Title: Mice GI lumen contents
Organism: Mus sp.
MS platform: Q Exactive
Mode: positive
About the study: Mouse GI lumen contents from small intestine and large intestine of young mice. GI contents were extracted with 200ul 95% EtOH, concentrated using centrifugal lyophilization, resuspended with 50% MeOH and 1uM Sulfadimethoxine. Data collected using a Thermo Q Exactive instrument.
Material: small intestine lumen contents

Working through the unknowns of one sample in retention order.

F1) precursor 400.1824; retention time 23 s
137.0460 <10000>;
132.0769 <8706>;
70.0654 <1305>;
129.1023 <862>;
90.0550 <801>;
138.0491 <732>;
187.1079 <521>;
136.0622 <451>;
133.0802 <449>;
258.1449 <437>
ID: Small ions: 137.0460 C5H5N4O+, 129.1023 C6H13N2O+, 90.0550 C3H8NO2+, 70.0654 C4H8N+. Tentative formulas, best first: C16H26N5O7+ (89% of fragment height).

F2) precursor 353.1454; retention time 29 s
136.0760 <10000> = C8H10NO+;
182.0815 <7563> = C9H12NO3+;
239.1026 <5454> = C11H15N2O4+;
193.0977 <3704> = C10H13N2O2+;
165.0547 <3340> = C9H9O3+;
115.0503 <3022> = C4H7N2O2+;
127.0503 <2991> = C5H7N2O2+;
70.0655 <1825> = C4H8N+;
141.1025 <1823> = C7H13N2O+;
169.0975 <1823> = C8H13N2O2+
ID: [M+H]+ of C15H20N4O6; probably NCC(=O)NCC(=O)NCC(=O)NC(Cc1ccc(O)cc1)C(=O)O or a near isomer. Estimated probability 0.70.
Candidates for C15H20N4O6 [M+H]+, with the chance of each: 70% NCC(=O)NCC(=O)NCC(=O)NC(Cc1ccc(O)cc1)C(=O)O; 8% Asn-Gly-Tyr, NC(=O)CC(N)C(=O)NCC(=O)NC(Cc1ccc(O)cc1)C(=O)O; 3% Gly-Asn-Tyr, NCC(=O)NC(CC(N)=O)C(=O)NC(Cc1ccc(O)cc1)C(=O)O; 19% none of these

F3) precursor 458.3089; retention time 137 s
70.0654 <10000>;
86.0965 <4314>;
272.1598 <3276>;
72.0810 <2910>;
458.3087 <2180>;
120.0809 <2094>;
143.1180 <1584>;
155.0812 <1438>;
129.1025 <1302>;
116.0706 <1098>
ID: Small ions: 155.0812 C7H11N2O2+, 143.1180 C7H15N2O+, 129.1025 C6H13N2O+, 120.0809 C8H10N+, 116.0706 C5H10NO2+, 86.0965 C5H12N+, 72.0810 C4H10N+, 70.0654 C4H8N+.

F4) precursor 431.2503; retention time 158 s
86.0965 <10000> = C5H12N+;
90.9766 <1952>;
187.0716 <1910> = C7H11N2O4+;
70.0653 <1353> = C4H8N+;
245.1863 <1246> = C12H25N2O3+;
159.0766 <1185> = C6H11N2O3+;
72.0810 <1177> = C4H10N+;
158.9641 <1087>;
120.0810 <1045> = C8H10N+;
219.1127 <844> = C12H15N2O2+
ID: Likely formula C19H34N4O7 ([M+H]+, ion C19H35N4O7+). A better scan would help confirm this. Estimated probability 0.86.

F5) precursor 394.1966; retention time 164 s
86.0965 <10000> = C5H12N+;
143.1181 <3000> = C7H15N2O+;
120.0809 <1799> = C8H10N+;
223.1077 <1495> = C11H15N2O3+;
166.0862 <1242> = C9H12NO2+;
171.1128 <1133> = C8H15N2O2+;
150.0266 <983>;
201.1234 <898> = C9H17N2O3+;
228.1346 <802> = C10H18N3O3+;
216.1495 <743> = C13H18N3+
ID: Likely formula C19H27N3O6 ([M+H]+, ion C19H28N3O6+). A better scan would help confirm this. Estimated probability 0.76.
Candidates for C19H27N3O6 [M+H]+, with the chance of each: 24% Ile-Asp-Phe, CCC(C)C(N)C(=O)NC(CC(=O)O)C(=O)NC(Cc1ccccc1)C(=O)O; 9% Leu-Asp-Phe, CC(C)CC(N)C(=O)NC(CC(=O)O)C(=O)NC(Cc1ccccc1)C(=O)O; 67% none of these

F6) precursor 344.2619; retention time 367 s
344.2618 <10000> = precursor;
90.9766 <7383>;
240.2686 <3625> = C16H34N+;
163.0757 <2457>;
81.0701 <2329> = C6H9+;
95.0856 <1843> = C7H11+;
69.0703 <1658> = C5H9+;
67.0546 <1576> = C5H7+;
109.1015 <1565> = C8H13+;
87.0264 <1447> = C4H7S+
ID: Likely formula C19H37NO2S ([M+H]+, ion C19H38NO2S+). A better scan would help confirm this. Estimated probability 0.79.
Candidates for C19H37NO2S [M+H]+, with the chance of each: 17% CCCCCCCCCCCCCCCC1NC(C(=O)O)CS1 (in silico); 83% none of these

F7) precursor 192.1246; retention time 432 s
151.0980 <10000> = C7H11N4+ (loss of C2H3N);
192.1250 <9590> = precursor;
149.0823 <8994> = C7H9N4+ (loss of C2H5N);
133.0649 <8655>;
135.0441 <6394>;
135.1167 <6086>;
110.0713 <5459> = C5H8N3+ (loss of C4H6N2);
119.0493 <5258>;
150.1026 <4477> = C8H12N3+ (loss of CH2N2);
112.0870 <3517> = C5H10N3+ (loss of C4H4N2)
ID: Ion formula probably C9H14N5+. Estimated probability 0.88.

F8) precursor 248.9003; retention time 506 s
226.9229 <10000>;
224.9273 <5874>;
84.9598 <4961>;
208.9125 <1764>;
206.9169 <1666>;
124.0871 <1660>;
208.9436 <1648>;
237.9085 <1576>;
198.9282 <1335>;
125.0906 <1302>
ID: Likely inorganic or metal-containing ion. Estimated probability 0.80.
